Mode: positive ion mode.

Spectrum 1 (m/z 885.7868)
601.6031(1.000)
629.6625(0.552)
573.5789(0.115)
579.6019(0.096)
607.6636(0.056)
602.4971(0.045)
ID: The ion is C55H106NaO6+. This scan alone may not settle the call. It comes off at 1774 s.

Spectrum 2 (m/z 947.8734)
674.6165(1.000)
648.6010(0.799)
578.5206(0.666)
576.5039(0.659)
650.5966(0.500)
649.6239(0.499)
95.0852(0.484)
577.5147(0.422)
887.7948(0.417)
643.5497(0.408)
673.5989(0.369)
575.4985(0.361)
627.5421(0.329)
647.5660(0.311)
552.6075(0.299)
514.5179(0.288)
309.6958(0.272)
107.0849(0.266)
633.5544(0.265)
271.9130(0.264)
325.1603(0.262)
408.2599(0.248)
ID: Best ion formula, uncertain: C59H115N2O6+. This scan alone may not settle the call. It comes off at 1775 s.
Fragment ions: 887.7948: C56H105NO6+•; 673.5989: C43H79NO4+•; 649.6239: C41H81N2O3+; 633.5544: C39H73N2O4+; 577.5147: C32H69N2O6+; 575.4985: C32H67N2O6+; 552.6075: C37H78NO+; 514.5179: C32H68NO3+; 107.0849: C8H11+; 95.0852: C7H11+

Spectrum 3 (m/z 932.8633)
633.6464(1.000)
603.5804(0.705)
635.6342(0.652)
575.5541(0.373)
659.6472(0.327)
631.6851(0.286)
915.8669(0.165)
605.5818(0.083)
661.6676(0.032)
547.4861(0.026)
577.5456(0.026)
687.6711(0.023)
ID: Best ion formula, uncertain: C59H114NO6+. It comes off at 1779 s.

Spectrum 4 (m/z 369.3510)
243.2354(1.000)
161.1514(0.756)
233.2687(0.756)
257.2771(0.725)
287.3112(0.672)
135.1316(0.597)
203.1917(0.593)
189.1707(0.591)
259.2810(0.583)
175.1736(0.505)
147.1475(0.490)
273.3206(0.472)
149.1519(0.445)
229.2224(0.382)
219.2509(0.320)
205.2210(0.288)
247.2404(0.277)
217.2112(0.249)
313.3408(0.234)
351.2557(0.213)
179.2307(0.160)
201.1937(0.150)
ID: Best ion formula, uncertain: C27H45+. This scan alone may not settle the call. Some main peaks are unassigned, so the spectrum may be mixed. It comes off at 1779 s.

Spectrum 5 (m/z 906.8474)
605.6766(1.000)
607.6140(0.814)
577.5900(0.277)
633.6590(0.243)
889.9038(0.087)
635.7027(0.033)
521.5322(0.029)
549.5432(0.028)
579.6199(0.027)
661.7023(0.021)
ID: Best ion formula, uncertain: C57H112NO6+. It comes off at 1782 s.

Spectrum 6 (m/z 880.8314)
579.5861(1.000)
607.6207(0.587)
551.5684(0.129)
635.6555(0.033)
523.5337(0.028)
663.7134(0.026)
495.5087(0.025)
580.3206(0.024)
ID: The ion is C55H110NO6+. This scan alone may not settle the call. Some main peaks are unassigned, so the spectrum may be mixed. It comes off at 1783 s.

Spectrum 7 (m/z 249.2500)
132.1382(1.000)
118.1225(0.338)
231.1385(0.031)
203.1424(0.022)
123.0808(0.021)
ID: Not annotated. It comes off at 1787 s.

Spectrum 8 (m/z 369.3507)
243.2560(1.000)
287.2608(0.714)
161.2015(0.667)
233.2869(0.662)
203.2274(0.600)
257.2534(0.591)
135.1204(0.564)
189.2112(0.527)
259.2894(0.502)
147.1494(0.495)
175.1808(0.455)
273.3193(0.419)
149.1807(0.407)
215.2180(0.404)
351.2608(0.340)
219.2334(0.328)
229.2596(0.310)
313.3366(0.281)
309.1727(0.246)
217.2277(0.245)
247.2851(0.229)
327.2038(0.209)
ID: Best ion formula, uncertain: C27H45+. This scan alone may not settle the call. Some main peaks are unassigned, so the spectrum may be mixed. It comes off at 1792 s.

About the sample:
Organism or sample type: Homo sapiens
Mass spectrometer: LTQ Velos ETD
Preparation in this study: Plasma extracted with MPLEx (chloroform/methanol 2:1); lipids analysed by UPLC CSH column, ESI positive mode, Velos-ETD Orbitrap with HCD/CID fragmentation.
Method: LC-MS/MS lipidomics, positive mode
Material: blood plasma
Study: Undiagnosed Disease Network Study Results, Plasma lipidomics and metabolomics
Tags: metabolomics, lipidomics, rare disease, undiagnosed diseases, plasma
